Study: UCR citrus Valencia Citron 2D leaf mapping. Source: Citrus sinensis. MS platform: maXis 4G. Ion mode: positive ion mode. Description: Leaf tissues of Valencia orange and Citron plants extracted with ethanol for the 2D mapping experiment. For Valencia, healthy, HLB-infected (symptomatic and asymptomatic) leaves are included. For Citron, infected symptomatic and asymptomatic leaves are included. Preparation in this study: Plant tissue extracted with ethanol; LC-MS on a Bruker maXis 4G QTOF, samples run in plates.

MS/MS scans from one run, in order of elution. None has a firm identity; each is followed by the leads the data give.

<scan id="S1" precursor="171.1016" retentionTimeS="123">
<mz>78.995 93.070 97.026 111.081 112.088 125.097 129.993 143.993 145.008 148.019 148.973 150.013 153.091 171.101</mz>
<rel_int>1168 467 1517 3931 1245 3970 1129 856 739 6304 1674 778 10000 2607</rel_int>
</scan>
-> C9H15O3+; most likely C9H14O3 as [M+H]+. No structure assigned. A better scan would help confirm this. Confidence 0.81.
Peak formulas, by exact mass: 171.101 C9H15O3+ precursor; 153.091 C9H13O2+ loss of H2O; 125.097 C8H13O+ loss of CH2O2; 111.081 C7H11O+ loss of C2H4O2; 93.070 C7H9+ loss of C2H6O3

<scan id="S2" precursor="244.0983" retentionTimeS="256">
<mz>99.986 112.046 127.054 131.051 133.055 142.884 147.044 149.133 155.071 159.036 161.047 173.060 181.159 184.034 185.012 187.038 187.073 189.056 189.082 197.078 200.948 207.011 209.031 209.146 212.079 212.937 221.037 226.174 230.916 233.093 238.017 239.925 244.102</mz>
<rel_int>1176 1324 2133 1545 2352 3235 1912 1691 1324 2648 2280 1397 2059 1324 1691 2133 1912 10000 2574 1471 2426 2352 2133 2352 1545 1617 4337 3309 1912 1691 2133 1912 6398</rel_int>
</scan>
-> No confident formula. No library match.

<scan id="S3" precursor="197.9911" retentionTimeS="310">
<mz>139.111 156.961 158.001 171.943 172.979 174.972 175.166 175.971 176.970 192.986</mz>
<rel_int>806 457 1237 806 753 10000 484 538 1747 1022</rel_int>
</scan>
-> Reads as inorganic or metal-containing ion. Confidence 0.80.

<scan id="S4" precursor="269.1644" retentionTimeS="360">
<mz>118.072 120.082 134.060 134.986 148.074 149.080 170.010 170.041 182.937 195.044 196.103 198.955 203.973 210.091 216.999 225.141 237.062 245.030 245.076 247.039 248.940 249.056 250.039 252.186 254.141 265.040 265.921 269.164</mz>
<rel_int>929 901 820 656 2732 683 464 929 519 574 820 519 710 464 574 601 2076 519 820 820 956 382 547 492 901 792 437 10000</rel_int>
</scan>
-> C17H21N2O+; most likely C17H20N2O as [M+H]+. No structure assigned.

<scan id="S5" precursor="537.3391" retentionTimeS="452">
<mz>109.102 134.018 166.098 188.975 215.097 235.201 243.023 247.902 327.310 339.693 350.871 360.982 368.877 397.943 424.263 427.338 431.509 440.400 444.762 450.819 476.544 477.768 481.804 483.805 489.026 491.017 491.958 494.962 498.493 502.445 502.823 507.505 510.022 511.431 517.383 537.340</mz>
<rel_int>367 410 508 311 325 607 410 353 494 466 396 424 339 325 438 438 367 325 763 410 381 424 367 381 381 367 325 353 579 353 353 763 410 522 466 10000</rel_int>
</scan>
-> Tentative composition C28H50NaO8+. Another ion of the same compound would help confirm this.

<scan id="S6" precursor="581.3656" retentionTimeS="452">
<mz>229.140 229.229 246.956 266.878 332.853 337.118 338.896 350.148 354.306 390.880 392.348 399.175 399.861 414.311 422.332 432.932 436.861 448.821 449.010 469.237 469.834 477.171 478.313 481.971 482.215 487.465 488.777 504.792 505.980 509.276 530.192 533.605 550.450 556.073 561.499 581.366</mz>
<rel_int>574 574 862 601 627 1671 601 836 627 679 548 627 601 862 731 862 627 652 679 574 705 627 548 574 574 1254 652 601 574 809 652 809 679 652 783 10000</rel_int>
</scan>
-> Tentative composition C30H54NaO9+. Another ion of the same compound would help confirm this.

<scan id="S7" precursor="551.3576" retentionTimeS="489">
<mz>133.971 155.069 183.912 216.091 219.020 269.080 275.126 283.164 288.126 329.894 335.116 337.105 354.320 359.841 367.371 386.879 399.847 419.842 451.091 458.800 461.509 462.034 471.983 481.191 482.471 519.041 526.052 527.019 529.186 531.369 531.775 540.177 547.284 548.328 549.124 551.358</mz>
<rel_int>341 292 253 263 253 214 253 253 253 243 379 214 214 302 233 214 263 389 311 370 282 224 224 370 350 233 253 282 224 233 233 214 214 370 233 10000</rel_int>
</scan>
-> Tentative composition C29H52NaO8+. Another ion of the same compound would help confirm this.

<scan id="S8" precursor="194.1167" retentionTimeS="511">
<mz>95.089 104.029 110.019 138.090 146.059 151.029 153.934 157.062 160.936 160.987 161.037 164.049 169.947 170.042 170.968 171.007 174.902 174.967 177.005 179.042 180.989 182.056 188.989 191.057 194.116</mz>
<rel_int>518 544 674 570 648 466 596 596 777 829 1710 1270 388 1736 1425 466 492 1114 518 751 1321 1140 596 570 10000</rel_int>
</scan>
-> Tentative composition C11H16NO2+. A better scan would help confirm this.

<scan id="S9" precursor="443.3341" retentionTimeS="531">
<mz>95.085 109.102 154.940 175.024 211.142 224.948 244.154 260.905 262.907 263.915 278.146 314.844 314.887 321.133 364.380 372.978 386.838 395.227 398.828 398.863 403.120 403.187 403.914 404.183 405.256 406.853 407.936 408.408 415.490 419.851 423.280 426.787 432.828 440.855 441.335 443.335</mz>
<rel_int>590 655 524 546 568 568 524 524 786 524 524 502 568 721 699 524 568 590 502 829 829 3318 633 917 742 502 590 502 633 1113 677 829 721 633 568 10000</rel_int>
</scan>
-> No confident formula. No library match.

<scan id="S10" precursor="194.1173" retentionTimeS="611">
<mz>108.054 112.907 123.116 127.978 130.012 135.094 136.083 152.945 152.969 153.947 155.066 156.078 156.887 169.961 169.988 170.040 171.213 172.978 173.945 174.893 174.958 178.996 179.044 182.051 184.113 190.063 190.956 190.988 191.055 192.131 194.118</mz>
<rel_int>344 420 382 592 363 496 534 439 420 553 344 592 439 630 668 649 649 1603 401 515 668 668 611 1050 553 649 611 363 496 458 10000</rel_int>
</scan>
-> Tentative composition C11H16NO2+.
